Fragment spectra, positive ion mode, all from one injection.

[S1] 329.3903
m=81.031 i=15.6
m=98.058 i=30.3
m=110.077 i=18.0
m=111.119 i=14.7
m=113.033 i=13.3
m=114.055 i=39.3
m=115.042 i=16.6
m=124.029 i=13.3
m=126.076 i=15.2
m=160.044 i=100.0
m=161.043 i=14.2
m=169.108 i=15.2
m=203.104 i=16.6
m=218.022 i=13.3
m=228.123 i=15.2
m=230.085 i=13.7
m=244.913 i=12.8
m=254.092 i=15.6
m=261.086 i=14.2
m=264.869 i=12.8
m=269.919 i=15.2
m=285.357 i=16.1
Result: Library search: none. Formula: undetermined. RT 3.3 min.

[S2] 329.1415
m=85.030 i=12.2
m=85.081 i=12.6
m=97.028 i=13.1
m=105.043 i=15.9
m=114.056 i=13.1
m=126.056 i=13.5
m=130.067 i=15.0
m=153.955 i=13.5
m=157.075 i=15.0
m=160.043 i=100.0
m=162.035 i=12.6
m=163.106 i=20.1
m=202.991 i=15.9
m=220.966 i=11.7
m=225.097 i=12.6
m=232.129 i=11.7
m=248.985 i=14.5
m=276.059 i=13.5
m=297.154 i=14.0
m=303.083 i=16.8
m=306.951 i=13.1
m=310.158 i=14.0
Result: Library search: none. Formula: undetermined. RT 4.1 min.

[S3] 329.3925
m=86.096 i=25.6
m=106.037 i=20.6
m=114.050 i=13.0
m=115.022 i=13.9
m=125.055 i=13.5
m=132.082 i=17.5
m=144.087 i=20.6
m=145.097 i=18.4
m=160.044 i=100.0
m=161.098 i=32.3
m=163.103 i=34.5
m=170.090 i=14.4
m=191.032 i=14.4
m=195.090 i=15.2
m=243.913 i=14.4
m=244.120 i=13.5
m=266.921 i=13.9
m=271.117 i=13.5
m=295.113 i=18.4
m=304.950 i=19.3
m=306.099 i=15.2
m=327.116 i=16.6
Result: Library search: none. Formula: undetermined. RT 4.1 min.

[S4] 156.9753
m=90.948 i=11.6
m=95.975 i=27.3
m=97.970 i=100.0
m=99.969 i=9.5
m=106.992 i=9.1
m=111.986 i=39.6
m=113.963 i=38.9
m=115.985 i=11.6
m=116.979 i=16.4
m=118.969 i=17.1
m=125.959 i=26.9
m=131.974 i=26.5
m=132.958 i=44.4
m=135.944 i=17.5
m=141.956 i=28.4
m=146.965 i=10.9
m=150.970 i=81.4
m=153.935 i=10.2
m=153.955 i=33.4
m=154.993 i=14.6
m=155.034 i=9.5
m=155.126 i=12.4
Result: Reads as inorganic or metal-containing ion. A better scan would help confirm this. Confidence 0.78. RT 15.0 min.

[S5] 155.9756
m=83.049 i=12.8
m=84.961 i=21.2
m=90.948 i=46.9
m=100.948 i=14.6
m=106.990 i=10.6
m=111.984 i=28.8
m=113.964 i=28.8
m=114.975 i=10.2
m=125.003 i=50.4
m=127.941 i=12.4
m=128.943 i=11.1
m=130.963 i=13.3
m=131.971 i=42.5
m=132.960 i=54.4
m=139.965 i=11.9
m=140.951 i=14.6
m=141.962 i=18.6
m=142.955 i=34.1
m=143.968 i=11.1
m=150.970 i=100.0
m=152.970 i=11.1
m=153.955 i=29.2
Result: Reads as inorganic or metal-containing ion. A better scan would help confirm this. Confidence 0.75. RT 15.0 min.

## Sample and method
Acquired on: maXis
Study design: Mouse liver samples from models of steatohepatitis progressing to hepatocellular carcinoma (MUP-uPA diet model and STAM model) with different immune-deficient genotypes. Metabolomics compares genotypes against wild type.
Run type: blank
Data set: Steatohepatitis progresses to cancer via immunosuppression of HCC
